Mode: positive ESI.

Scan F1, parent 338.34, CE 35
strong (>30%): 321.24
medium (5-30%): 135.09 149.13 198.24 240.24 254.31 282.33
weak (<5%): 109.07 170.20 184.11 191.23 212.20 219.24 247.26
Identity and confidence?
Ion formula C22H44NO+; adduct and structure open. A better scan would help confirm this. Retention 2444 s.

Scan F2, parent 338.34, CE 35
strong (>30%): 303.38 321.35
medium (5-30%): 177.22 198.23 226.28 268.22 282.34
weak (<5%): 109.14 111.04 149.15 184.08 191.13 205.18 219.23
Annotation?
Ion formula C22H44NO+; adduct and structure open. A better scan would help confirm this. Retention 2448 s.

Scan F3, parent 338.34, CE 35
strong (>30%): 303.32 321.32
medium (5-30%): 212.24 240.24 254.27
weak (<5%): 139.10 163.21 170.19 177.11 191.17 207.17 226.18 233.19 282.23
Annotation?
Ion formula C22H44NO+; adduct and structure open. A better scan would help confirm this. Retention 2434 s.

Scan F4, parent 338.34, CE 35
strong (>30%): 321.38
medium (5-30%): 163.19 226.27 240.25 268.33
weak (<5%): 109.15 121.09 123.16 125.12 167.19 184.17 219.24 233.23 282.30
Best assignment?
Ion formula C22H44NO+; adduct and structure open. A better scan would help confirm this. Retention 2436 s.

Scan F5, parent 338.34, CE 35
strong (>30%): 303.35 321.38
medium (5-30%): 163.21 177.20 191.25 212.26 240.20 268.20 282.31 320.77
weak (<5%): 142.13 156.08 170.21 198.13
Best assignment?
Ion formula C22H44NO+; adduct and structure open. A better scan would help confirm this. Retention 2407 s.

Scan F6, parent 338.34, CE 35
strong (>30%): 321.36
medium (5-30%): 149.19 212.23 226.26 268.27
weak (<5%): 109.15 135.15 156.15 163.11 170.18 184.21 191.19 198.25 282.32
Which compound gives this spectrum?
Ion formula C22H44NO+; adduct and structure open. A better scan would help confirm this. Retention 2437 s.

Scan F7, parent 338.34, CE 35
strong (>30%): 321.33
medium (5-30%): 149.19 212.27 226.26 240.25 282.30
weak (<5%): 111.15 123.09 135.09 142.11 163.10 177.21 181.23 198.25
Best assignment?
Ion formula C22H44NO+; adduct and structure open. A better scan would help confirm this. Retention 2424 s.

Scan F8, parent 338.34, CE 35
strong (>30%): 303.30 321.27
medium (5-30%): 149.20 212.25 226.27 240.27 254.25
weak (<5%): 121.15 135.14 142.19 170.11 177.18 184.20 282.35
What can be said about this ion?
Ion formula C22H44NO+; adduct and structure open. A better scan would help confirm this. Retention 2442 s.

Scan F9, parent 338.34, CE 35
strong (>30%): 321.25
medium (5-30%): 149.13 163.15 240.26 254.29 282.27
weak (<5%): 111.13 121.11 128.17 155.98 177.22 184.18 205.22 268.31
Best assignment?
Ion formula C22H44NO+; adduct and structure open. A better scan would help confirm this. Retention 2441 s.

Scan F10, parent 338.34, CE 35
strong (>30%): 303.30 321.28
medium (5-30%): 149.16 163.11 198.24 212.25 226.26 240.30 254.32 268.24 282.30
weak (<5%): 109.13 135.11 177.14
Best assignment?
Ion formula C22H44NO+; adduct and structure open. A better scan would help confirm this. Retention 2450 s.

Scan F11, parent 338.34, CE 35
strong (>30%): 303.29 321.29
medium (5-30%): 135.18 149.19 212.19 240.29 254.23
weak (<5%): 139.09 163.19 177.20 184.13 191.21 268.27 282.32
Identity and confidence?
Ion formula C22H44NO+; adduct and structure open. A better scan would help confirm this. Retention 2430 s.

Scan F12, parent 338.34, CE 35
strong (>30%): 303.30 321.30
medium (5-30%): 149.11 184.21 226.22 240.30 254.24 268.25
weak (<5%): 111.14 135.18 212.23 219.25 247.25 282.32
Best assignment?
Ion formula C22H44NO+; adduct and structure open. A better scan would help confirm this. Retention 2428 s.

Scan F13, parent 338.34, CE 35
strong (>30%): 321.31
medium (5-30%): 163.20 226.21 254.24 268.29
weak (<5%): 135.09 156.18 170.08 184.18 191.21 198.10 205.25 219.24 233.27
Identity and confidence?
Ion formula C22H44NO+; adduct and structure open. A better scan would help confirm this. Retention 2447 s.

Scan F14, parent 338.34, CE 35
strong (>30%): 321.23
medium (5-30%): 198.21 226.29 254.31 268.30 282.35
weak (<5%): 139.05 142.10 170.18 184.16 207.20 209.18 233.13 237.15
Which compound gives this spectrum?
Ion formula C22H44NO+; adduct and structure open. A better scan would help confirm this. Retention 2451 s.

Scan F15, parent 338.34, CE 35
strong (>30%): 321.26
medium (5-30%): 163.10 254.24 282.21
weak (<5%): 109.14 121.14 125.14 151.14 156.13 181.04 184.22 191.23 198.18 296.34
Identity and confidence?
Ion formula C22H44NO+; adduct and structure open. A better scan would help confirm this. Retention 2425 s.

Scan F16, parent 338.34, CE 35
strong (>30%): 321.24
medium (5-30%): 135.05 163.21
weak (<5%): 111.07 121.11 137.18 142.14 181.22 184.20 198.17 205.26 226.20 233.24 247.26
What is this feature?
Ion formula C22H44NO+; adduct and structure open. A better scan would help confirm this. Retention 2439 s.

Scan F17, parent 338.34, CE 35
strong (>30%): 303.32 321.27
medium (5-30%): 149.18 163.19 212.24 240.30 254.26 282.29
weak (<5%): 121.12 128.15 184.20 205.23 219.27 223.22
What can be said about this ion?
Ion formula C22H44NO+; adduct and structure open. A better scan would help confirm this. Retention 2431 s.

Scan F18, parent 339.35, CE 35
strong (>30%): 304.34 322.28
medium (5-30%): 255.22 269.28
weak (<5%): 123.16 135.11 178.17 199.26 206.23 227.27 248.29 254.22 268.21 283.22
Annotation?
Tentative composition C22H44NO+. The selected precursor is its M+1 isotope peak. Retention 2439 s.

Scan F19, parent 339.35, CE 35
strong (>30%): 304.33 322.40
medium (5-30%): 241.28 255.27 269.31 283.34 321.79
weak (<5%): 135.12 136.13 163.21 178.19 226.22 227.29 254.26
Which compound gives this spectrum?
Tentative composition C22H44NO+. The selected precursor is its M+1 isotope peak. Retention 2427 s.

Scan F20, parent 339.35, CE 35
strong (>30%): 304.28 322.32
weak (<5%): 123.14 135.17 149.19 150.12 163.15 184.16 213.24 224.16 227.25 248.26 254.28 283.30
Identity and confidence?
Tentative composition C22H44NO+. The selected precursor is its M+1 isotope peak. Retention 2442 s.

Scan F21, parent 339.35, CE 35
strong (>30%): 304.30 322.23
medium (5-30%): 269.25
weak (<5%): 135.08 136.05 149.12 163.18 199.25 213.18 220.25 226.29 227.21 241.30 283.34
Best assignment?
Tentative composition C22H44NO+. The selected precursor is its M+1 isotope peak. Retention 2435 s.

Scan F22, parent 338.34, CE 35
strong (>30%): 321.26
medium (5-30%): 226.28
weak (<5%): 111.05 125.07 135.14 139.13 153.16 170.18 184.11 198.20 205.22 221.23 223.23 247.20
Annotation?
Ion formula C22H44NO+; adduct and structure open. A better scan would help confirm this. Retention 2408 s.

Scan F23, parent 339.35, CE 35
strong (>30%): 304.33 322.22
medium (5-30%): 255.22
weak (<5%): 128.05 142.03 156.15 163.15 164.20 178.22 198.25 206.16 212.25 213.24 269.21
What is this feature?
Tentative composition C22H44NO+. The selected precursor is its M+1 isotope peak. Retention 2441 s.

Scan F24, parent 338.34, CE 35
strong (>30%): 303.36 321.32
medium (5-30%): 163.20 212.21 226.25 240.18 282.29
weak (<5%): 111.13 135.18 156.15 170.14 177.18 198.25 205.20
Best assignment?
Ion formula C22H44NO+; adduct and structure open. A better scan would help confirm this. Retention 2433 s.

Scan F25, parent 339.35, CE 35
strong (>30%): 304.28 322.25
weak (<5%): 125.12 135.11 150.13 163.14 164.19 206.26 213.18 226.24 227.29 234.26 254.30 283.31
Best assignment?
Tentative composition C22H44NO+. The selected precursor is its M+1 isotope peak. Retention 2425 s.

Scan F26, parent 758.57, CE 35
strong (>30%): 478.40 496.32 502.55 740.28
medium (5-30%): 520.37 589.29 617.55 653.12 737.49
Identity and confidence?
Tentative composition C42H81NO8P+. Retention 2433 s.

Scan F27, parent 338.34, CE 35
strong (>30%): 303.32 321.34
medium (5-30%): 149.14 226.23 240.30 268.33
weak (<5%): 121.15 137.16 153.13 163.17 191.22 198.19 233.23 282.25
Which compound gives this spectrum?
Ion formula C22H44NO+; adduct and structure open. A better scan would help confirm this. Retention 2427 s.

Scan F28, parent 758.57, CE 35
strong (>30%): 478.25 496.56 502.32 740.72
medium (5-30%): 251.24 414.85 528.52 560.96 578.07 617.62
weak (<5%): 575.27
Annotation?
Tentative composition C42H81NO8P+. Retention 2445 s.

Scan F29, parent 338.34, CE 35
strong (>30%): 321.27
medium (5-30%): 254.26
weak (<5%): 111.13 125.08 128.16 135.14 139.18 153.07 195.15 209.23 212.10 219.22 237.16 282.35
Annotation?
Ion formula C22H44NO+; adduct and structure open. A better scan would help confirm this. Retention 2445 s.

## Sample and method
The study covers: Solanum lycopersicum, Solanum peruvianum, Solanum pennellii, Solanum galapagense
Acquired on: LTQ-FT (Thermo Fisher Scientific)
Sample metadata: tissue: fruit; cultivar: LA1589; organism: Solanum pimpinellifolium
Dataset: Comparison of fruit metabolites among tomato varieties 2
